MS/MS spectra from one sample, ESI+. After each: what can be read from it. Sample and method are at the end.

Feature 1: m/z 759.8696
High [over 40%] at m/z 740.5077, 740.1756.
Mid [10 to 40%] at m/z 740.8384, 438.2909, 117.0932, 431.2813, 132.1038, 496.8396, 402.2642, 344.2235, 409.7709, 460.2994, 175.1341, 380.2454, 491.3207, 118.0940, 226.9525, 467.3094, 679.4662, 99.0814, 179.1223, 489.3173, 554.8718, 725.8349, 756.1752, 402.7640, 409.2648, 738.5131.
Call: No confident formula. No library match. RT 11.9 min.

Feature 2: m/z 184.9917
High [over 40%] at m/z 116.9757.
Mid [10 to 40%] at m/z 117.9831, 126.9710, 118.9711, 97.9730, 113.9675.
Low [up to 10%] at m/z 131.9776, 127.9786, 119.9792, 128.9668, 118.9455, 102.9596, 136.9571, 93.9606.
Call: Likely inorganic or metal-containing ion. RT 12.3 min.

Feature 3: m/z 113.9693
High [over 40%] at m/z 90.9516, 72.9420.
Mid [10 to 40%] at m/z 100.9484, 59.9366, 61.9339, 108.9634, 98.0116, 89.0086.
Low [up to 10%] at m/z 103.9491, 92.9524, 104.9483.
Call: Likely inorganic or metal-containing ion. RT 12.4 min.

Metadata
Organism: Mus musculus
MS platform: impact
Sample: method: LC-MS C18 positive ESI, maXis Impact; treatment: Trypanosoma cruzi infection (CL+Luc); time: day 64 post-infection; health: Chagas disease (infected); extract: 50% methanol; material: feces; latitude and longitude as deposited: 32.84 N, 117.26 W; infection phase: post
Accession: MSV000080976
